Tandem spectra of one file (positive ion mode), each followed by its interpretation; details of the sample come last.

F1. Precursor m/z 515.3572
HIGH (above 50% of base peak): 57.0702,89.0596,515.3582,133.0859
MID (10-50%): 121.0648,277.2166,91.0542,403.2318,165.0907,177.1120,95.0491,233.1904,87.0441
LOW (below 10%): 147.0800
[M+H]+ of C28H50O8, probably CC(C)(C)CC(C)(C)c1ccc(OCCOCCOCCOCCOCCOCCOCCO)cc1. Confidence 0.71. RT = 12.8 min.
Ranked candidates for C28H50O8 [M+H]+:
  CC(C)(C)CC(C)(C)c1ccc(OCCOCCOCCOCCOCCOCCOCCO)cc1 71%
  other 29%
Peak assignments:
  515.3582 = precursor
  403.2318 = C20H35O8+ from *c1ccc(OCCOCCOCCOCCOCCOCCOCCO)cc1
  277.2166 = C18H29O2+ from *CCOCCOc1ccc(C(C)(C)CC(C)(C)C)cc1
  233.1904 = C16H25O+ from *CCOc1ccc(C(C)(C)CC(C)(C)C)cc1
  165.0907 = C10H13O2+
  147.0800 = C10H11O+
  121.0648 = C8H9O+
  95.0491 = C6H7O+
  91.0542 = C7H7+
  87.0441 = C4H7O2+
  57.0702 = C4H9+ from *C(C)(C)C

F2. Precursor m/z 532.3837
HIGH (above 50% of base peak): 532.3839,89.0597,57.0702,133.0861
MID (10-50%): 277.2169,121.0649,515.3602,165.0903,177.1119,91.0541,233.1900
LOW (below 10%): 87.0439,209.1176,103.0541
[M+NH4]+ of C28H50O8, probably CC(C)(C)CC(C)(C)c1ccc(OCCOCCOCCOCCOCCOCCOCCO)cc1. Likely class: Benzene and substituted derivatives. Confidence 0.77. RT = 12.8 min.
Ranked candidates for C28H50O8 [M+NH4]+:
  CC(C)(C)CC(C)(C)c1ccc(OCCOCCOCCOCCOCCOCCOCCO)cc1 77%
  other 23%
Peak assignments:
  532.3839 = precursor
  277.2169 = C18H29O2+ from *CCOCCOc1ccc(C(C)(C)CC(C)(C)C)cc1
  233.1900 = C16H25O+ from *CCOc1ccc(C(C)(C)CC(C)(C)C)cc1
  209.1176 = C12H17O3+
  165.0903 = C10H13O2+
  121.0649 = C8H9O+
  103.0541 = C8H7+
  91.0541 = C7H7+
  87.0439 = C4H7O2+
  57.0702 = C4H9+ from *C(C)(C)C

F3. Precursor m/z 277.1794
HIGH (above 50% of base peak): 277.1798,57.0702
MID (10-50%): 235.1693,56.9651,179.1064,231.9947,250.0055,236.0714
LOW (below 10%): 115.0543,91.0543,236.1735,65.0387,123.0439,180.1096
Likely formula C17H24O3 ([M+H]+, ion C17H25O3+). Confidence 0.84. RT = 12.8 min.
Ranked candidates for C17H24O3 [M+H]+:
  (2,6-ditert-butyl-4-formylphenyl) acetate, CC(=O)Oc1c(C(C)(C)C)cc(C=O)cc1C(C)(C)C 22%
  1-(3,5-ditert-butyl-4-hydroxyphenyl)propane-1,2-dione, CC(=O)C(=O)c1cc(C(C)(C)C)c(O)c(C(C)(C)C)c1 7%
  6,8-ditert-butyl-2-hydroxy-2,3-dihydrochromen-4-one, CC(C)(C)c1cc2c(c(C(C)(C)C)c1)OC(O)CC2=O 3%
  (2,4-ditert-butyl-6-formylphenyl) acetate, CC(=O)Oc1c(C=O)cc(C(C)(C)C)cc1C(C)(C)C 3%
  other 65%
Peak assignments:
  277.1798 = precursor
  235.1693 = C15H23O2+ loss of C2H2O
  179.1064 = C11H15O2+ loss of C6H10O
  123.0439 = C7H7O2+ loss of C10H18O
  115.0543 = C9H7+ loss of C8H18O3
  91.0543 = C7H7+ loss of C10H18O3
  65.0387 = C5H5+
  57.0702 = C4H9+

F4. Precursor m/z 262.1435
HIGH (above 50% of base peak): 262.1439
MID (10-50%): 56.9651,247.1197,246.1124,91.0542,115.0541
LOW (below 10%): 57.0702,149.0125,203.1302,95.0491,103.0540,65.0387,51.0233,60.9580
Likely formula C15H19NO3 ([M+H]+, ion C15H20NO3+). Confidence 0.71. RT = 12.8 min.
Peak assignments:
  262.1439 = precursor
  247.1197 = C14H17NO3+•
  246.1124 = C14H16NO3+ loss of CH4
  203.1302 = C13H17NO+•
  115.0541 = C9H7+ loss of C6H13NO3
  103.0540 = C8H7+ loss of C7H13NO3
  95.0491 = C6H7O+ loss of C9H13NO2
  91.0542 = C7H7+ loss of C8H13NO3
  65.0387 = C5H5+ loss of C10H15NO3
  57.0702 = C4H9+
  51.0233 = C4H3+

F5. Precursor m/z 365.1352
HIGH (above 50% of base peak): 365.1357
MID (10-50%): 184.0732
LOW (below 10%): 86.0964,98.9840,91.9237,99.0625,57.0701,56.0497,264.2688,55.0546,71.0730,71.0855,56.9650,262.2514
By mass alone: 86.0964 C5H12N+, 71.0855 C5H11+, 57.0701 C4H9+, 56.0497 C3H6N+, 55.0546 C4H7+. No formula scored well. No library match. RT = 12.8 min

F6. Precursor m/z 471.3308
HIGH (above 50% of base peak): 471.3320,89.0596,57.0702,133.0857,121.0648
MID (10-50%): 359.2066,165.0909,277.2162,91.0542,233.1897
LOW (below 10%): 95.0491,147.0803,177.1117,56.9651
[M+H]+ of C26H46O7, probably CC(C)(C)CC(C)(C)c1ccc(OCCOCCOCCOCCOCCOCCO)cc1. Likely class: Benzene and substituted derivatives. Confidence 0.76. RT = 12.8 min.
Ranked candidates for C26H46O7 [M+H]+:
  CC(C)(C)CC(C)(C)c1ccc(OCCOCCOCCOCCOCCOCCO)cc1 76%
  other 24%
Peak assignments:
  471.3320 = precursor
  359.2066 = C18H31O7+ from *c1ccc(OCCOCCOCCOCCOCCOCCO)cc1
  277.2162 = C18H29O2+ from *CCOCCOc1ccc(C(C)(C)CC(C)(C)C)cc1
  233.1897 = C16H25O+ from *CCOc1ccc(C(C)(C)CC(C)(C)C)cc1
  165.0909 = C10H13O2+
  147.0803 = C10H11O+
  121.0648 = C8H9O+
  95.0491 = C6H7O+
  91.0542 = C7H7+
  57.0702 = C4H9+ from *C(C)(C)C

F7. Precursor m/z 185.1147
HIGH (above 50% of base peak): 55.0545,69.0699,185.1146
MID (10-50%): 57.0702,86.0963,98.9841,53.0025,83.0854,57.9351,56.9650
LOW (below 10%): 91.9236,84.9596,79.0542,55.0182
By mass alone: 57.0702 C4H9+. No formula scored well. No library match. RT = 12.8 min

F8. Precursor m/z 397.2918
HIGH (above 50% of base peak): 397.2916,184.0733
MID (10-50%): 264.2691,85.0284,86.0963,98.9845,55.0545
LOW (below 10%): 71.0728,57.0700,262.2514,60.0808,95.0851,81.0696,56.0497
By mass alone: 95.0851 C7H11+, 86.0963 C5H12N+, 85.0284 C4H5O2+, 81.0696 C6H9+, 60.0808 C3H10N+, 57.0700 C4H9+, 56.0497 C3H6N+, 55.0545 C4H7+. Possible markers: 85.0284 (the acylcarnitine marker). No formula scored well. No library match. RT = 12.8 min

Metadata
Species: Homo sapiens
Mass spectrometer: Q Exactive
Material: plasma
Clinical group: first episode psychosis
Title: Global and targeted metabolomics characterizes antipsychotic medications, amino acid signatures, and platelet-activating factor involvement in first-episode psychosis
